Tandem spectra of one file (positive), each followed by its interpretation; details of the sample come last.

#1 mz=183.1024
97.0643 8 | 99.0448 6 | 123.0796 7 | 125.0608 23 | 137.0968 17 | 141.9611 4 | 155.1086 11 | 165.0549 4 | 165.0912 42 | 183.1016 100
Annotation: Best ion formula, uncertain: C10H15O3+. Estimated probability 0.81. It comes off at 82 s.
Annotated peaks: 97.0643: C6H9O+ (C4H6O2 lost); 99.0448: C5H7O2+ (C5H8O lost); 123.0796: C8H11O+ (C2H4O2 lost); 137.0968: C9H13O+ (CH2O2 lost); 165.0912: C10H13O2+ (H2O lost); 183.1016: C10H15O3+ (precursor)

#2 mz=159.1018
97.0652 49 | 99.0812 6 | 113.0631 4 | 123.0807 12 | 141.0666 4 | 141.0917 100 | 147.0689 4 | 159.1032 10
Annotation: Likely formula C8H14O3 ([M+H]+, ion C8H15O3+). A better scan would help confirm this. Estimated probability 0.91. It comes off at 60 s.
Annotated peaks: 97.0652: C6H9O+ (C2H6O2 lost); 99.0812: C6H11O+ (C2H4O2 lost); 123.0807: C8H11O+ (2 H2O lost); 141.0917: C8H13O2+ (H2O lost); 159.1032: C8H15O3+ (precursor)

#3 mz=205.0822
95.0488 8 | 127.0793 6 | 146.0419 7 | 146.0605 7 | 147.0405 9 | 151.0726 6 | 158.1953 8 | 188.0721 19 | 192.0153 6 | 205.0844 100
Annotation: Fragments with one fitting formula: 95.0488 C6H7O+. It comes off at 71 s.

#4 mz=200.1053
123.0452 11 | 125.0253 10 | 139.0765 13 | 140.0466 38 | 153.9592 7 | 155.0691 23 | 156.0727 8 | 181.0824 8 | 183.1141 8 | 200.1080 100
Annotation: No confident match or formula. It comes off at 61 s.

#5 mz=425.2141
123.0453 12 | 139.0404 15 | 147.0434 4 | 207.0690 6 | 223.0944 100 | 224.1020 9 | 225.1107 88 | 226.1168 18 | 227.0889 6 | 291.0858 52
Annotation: Best ion formula, uncertain: C20H34NaO8+. A better scan would help confirm this. Estimated probability 0.84. It comes off at 79 s.
Annotated peaks: 147.0434: C9H7O2+; 223.0944: C10H16NaO4+; 225.1107: C12H17O4+; 227.0889: C9H16NaO5+ (C11H18O3 lost)

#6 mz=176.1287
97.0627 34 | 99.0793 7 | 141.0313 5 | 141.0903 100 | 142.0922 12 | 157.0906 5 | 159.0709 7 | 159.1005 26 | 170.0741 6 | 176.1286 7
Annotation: Likely formula C8H14O3 ([M+NH4]+, ion C8H18NO3+). A better scan would help confirm this. Estimated probability 0.81. It comes off at 60 s.
Annotated peaks: 99.0793: C6H11O+ (C2H7NO2 lost); 141.0903: C8H13O2+ (H2O + NH3 lost); 159.1005: C8H15O3+ (NH3 lost); 176.1286: C8H18NO3+ (precursor)

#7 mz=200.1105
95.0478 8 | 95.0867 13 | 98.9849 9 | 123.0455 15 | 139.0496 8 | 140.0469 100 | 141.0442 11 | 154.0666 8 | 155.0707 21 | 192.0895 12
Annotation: Best ion formula, uncertain: C10H18NOS+. A better scan would help confirm this. Some main peaks are unassigned, so the spectrum may be mixed. It comes off at 59 s.

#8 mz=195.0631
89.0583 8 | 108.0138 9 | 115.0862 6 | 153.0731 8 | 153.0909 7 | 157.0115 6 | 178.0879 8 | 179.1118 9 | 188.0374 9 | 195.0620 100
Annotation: Best ion formula, uncertain: C8H12NaO4+. A better scan would help confirm this. It comes off at 64 s.
